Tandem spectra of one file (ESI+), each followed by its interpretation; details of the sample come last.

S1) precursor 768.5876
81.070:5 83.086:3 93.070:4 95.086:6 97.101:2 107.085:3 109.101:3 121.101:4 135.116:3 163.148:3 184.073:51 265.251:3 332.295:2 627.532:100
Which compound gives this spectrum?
Composition C44H83NO7P+; not identified further. The spectrum may be mixed. Observed at 570 s. Energy setting: 25.

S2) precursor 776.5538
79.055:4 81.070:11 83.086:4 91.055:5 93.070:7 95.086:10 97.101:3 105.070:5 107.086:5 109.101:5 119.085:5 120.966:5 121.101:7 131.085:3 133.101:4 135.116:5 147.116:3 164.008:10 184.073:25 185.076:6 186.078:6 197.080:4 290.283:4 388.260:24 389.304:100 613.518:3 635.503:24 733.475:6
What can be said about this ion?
Best ion formula, uncertain: C45H79NO7P+. Observed at 571 s. Energy setting: 25.

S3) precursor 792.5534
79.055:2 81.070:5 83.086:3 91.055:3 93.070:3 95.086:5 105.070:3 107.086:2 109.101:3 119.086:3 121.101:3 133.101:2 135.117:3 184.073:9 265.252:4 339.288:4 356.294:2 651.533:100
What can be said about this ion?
Composition C45H79NO8P+; not identified further. Observed at 571 s. Energy setting: 25.

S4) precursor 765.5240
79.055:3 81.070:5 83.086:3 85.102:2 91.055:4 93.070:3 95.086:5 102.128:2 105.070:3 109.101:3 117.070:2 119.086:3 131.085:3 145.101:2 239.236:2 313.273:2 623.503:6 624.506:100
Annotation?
Composition C43H75NO8P+; not identified further. Likely class: Glycerophospholipids. The selected precursor is its M+1 isotope peak. Confidence 0.91. Observed at 573 s. Energy setting: 25.

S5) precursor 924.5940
79.055:2 81.070:4 85.101:3 91.055:4 93.070:3 95.086:5[C7H11+] 97.101:2 105.070:2 109.101:3 117.070:2 119.085:3 131.085:3 158.081:5[C7H12NO3+] 176.091:4 220.036:9[C7H11NO5P+] 341.304:3 651.533:100[C36H76O7P+]
Best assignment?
Best ion formula, uncertain: C50H87NO12P+. Confidence 0.58. Observed at 579 s. Energy setting: 25.

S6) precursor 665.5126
81.070:15[C6H9+] 93.070:10[C7H9+] 95.086:16[C7H11+] 107.086:7[C8H11+] 109.101:12[C8H13+] 119.085:7[C9H11+] 121.101:10[C9H13+] 131.085:8[C10H11+] 133.101:9[C10H13+] 135.117:8[C10H15+] 145.101:7[C11H13+] 147.116:8[C11H15+] 161.132:8[C12H17+] 171.116:8[C13H15+] 173.132:7[C13H17+] 175.148:9[C13H19+] 185.132:7[C14H17+] 201.163:7[C15H21+] 213.163:8[C16H21+] 215.179:7 227.179:12[C17H23+] 269.225:13 293.225:28 311.236:48 337.273:71 385.272:10 647.504:10[C43H67O4+] 665.513:100[C43H69O5+ (precursor)]
Best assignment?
Composition C43H69O5+; not identified further. Likely class: Glycerolipids. Confidence 0.98. Observed at 579 s. Energy setting: 25.

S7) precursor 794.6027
81.070:4 86.097:4[C5H12N+] 91.054:2 93.070:2 95.086:4[C7H11+] 109.101:2 124.999:2 184.073:100[C5H15NO4P+] 651.533:4 652.537:5 653.542:55 794.602:5[C46H85NO7P+ (precursor)]
Annotation?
Likely formula C46H84NO7P ([M+H]+, ion C46H85NO7P+). Confidence 0.81. The spectrum may be mixed. Observed at 580 s. Energy setting: 25.

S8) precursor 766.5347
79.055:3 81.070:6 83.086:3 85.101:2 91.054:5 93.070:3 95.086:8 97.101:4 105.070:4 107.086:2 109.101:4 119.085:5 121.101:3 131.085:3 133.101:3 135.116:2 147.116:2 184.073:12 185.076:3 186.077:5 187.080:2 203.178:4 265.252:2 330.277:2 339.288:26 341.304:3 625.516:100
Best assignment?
Composition C43H77NO8P+; not identified further. Observed at 581 s. Energy setting: 25.

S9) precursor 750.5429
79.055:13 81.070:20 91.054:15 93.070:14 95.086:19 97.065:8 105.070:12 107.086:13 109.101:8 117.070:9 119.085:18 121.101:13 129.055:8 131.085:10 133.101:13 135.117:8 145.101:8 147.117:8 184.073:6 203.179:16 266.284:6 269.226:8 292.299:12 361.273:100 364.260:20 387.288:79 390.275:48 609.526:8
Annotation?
Composition C43H77NO7P+; not identified further. Observed at 582 s. Energy setting: 25.

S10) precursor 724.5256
79.055:8[C6H7+] 81.070:12[C6H9+] 91.054:10[C7H7+] 93.070:10[C7H9+] 95.086:11[C7H11+] 97.065:5[C6H9O+] 105.070:8[C8H9+] 107.086:7[C8H11+] 109.101:5[C8H13+] 117.070:5[C9H9+] 119.086:12[C9H11+] 121.101:8[C9H13+] 129.054:8[C6H9O3+] 131.085:6[C10H11+] 133.101:8[C10H13+] 135.116:5[C10H15+] 145.101:3 147.117:5[C11H15+] 157.100:5[C12H13+] 171.116:4 175.148:3 203.179:16[C15H23+] 266.284:13[C18H36N+] 269.226:8[C20H29+] 279.268:9[C19H35O+] 361.273:100 364.260:46[C22H36O4+•] 583.507:5[C39H67O3+]
Annotation?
Composition C41H75NO7P+; not identified further. Likely class: Glycerophospholipids. Confidence 1.00. Observed at 582 s. Energy setting: 25.

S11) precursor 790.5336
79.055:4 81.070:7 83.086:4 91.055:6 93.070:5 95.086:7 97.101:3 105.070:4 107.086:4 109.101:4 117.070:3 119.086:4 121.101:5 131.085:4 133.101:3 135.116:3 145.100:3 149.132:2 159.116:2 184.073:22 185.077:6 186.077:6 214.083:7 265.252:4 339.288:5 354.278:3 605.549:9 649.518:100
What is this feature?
Composition C45H77NO8P+; not identified further. A better scan would help confirm this. Observed at 583 s. Energy setting: 25.

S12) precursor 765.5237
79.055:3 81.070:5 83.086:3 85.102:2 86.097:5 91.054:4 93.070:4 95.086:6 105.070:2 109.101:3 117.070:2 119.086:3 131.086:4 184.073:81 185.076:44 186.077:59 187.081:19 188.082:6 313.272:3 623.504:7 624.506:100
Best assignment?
Composition C43H75NO8P+; not identified further. The selected precursor is its M+1 isotope peak. Confidence 0.97. The spectrum may be mixed. Observed at 583 s. Energy setting: 25.

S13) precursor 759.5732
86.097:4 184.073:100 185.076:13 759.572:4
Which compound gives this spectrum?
Lipid PC 34:2 (C42H80NO8P, [M+H]+); chains and positions are not fixed. The selected precursor is its M+1 isotope peak. Confidence 0.91. Observed at 584 s. Energy setting: 25.

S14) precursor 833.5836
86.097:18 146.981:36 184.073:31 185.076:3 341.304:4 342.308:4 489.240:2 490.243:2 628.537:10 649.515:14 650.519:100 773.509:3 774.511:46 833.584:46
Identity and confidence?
Lipid PC 38:4 (C46H84NO8P, [M+Na]+); chains and positions are not fixed. The selected precursor is its M+1 isotope peak. Confidence 0.90. Observed at 586 s. Energy setting: 25.

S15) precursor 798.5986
86.097:4[C5H12N+] 125.000:2 184.073:100[C5H15NO4P+] 337.273:3 339.289:3 798.601:5[C45H85NO8P+ (precursor)]
Best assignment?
Best ion formula, uncertain: C45H85NO8P+. Confidence 0.89. Observed at 587 s. Energy setting: 25.

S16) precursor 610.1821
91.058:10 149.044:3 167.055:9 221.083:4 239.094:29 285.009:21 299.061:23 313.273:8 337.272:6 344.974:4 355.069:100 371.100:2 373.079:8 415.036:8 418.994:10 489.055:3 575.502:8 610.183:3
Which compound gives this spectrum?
Likely siloxane background ion. Confidence 0.95. Observed at 587 s. Energy setting: 25.

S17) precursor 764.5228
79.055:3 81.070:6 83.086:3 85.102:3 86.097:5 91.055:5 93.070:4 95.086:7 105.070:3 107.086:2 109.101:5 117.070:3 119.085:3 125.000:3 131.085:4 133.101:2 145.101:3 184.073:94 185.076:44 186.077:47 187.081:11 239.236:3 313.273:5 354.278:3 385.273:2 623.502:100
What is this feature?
Composition C43H75NO8P+; not identified further. Observed at 589 s. Energy setting: 25.

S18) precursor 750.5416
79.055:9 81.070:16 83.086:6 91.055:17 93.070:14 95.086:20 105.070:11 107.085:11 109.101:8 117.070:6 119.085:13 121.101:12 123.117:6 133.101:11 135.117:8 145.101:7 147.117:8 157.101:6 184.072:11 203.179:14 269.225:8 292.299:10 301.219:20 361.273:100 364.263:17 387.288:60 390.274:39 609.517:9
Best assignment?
Composition C43H77NO7P+; not identified further. Observed at 589 s. Energy setting: 25.

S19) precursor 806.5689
86.097:5[C5H12N+] 125.000:2 184.073:100[C5H15NO4P+] 651.534:6 806.567:4[C46H81NO8P+ (precursor)]
Which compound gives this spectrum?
Likely formula C46H80NO8P ([M+H]+, ion C46H81NO8P+). Likely class: Glycerophospholipids. Confidence 0.92. Observed at 589 s. Energy setting: 25.

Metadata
Source: Mus musculus
Acquired on: Thermo Q Exactive Plus Orbitrap
Treatment: 24 h fasting, no NAC
Method: positive mode, reversed phase C18
Material: liver
Genotype: wild type
Sample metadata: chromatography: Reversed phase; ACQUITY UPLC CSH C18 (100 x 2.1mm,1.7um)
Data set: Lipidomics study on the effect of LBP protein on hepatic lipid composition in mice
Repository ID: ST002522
